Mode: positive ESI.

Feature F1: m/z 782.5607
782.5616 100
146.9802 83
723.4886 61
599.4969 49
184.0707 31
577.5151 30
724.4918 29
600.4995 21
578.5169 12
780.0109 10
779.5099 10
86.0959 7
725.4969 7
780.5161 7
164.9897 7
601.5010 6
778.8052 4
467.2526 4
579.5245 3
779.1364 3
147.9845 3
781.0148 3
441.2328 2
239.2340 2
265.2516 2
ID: The ion is C42H82NNaO8P+. Likely class: Glycerophospholipids. Confidence 0.97. RT 541 s.
Annotated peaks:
- 782.5616 = C42H82NNaO8P+ (precursor)
- 723.4886 = C39H73NaO8P+ (C3H9N lost)
- 467.2526 = C23H41NaO6P+
- 86.0959 = C5H12N+

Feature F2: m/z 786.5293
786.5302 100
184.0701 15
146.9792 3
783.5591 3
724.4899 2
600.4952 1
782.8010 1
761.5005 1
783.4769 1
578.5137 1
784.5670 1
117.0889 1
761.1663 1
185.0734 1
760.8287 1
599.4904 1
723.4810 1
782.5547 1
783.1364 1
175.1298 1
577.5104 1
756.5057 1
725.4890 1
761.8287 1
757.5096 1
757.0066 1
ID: Tentative composition C42H77NO10P+. This scan alone may not settle the call. RT 570 s.

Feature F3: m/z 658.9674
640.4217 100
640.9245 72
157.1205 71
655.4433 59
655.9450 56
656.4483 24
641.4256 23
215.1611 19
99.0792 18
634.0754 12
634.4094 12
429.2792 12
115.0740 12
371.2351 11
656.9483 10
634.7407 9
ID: Reads as inorganic or metal-containing ion. This scan alone may not settle the call. Confidence 0.64. RT 571 s.

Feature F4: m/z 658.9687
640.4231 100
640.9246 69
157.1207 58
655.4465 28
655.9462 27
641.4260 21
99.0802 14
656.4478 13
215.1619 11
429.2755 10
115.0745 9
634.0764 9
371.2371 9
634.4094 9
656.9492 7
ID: Reads as inorganic or metal-containing ion. This scan alone may not settle the call. Confidence 0.60. RT 572 s.

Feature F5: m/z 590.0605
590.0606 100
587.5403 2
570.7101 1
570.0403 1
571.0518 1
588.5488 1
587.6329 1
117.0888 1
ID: Reads as inorganic or metal-containing ion. This scan alone may not settle the call. Confidence 0.77. RT 607 s.

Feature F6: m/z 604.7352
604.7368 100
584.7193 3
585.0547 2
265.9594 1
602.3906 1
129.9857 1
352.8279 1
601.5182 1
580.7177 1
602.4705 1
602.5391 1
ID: Reads as inorganic or metal-containing ion. This scan alone may not settle the call. Confidence 0.75. RT 608 s.

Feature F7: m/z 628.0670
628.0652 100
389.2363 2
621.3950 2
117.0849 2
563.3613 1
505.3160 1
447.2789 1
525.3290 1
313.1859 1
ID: Tentative composition C16H25N5NaO16P2+. RT 641 s.

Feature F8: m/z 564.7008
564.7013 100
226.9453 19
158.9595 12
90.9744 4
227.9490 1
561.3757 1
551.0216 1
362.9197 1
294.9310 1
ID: Reads as inorganic or metal-containing ion. Confidence 0.80. RT 644 s.

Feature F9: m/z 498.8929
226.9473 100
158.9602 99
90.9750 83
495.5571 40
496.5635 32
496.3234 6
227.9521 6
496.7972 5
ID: Reads as inorganic or metal-containing ion. Confidence 0.80. RT 649 s.

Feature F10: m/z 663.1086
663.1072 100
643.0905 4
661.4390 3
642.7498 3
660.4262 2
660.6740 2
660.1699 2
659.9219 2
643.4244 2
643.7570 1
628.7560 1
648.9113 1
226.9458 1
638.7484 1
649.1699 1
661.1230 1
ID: Reads as inorganic or metal-containing ion. This scan alone may not settle the call. Confidence 0.59. RT 649 s.

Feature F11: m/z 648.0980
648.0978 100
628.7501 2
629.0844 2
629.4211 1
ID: Reads as inorganic or metal-containing ion. This scan alone may not settle the call. Confidence 0.71. RT 652 s.

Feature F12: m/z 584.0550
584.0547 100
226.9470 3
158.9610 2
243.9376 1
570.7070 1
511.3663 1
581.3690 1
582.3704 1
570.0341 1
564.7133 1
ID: Reads as inorganic or metal-containing ion. This scan alone may not settle the call. Confidence 0.78. RT 657 s.

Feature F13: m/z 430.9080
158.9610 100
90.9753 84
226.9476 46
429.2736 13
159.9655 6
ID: Reads as inorganic or metal-containing ion. Confidence 0.80. RT 659 s.

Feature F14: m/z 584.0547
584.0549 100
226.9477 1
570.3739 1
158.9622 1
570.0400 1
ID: Reads as inorganic or metal-containing ion. Confidence 0.80. RT 662 s.

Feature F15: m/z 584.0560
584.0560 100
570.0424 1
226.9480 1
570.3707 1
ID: Reads as inorganic or metal-containing ion. This scan alone may not settle the call. Confidence 0.78. RT 664 s.

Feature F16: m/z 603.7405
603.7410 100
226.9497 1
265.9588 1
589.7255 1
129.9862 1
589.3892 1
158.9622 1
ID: Reads as inorganic or metal-containing ion. Confidence 0.80. RT 677 s.

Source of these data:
Organism: Mus musculus
Instrument: impact
Preparation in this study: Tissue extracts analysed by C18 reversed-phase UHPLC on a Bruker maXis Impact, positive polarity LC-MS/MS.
Run details: method: C18 RP-UHPLC positive maXis Impact; material: vagina; treatment: Candida colonization
MassIVE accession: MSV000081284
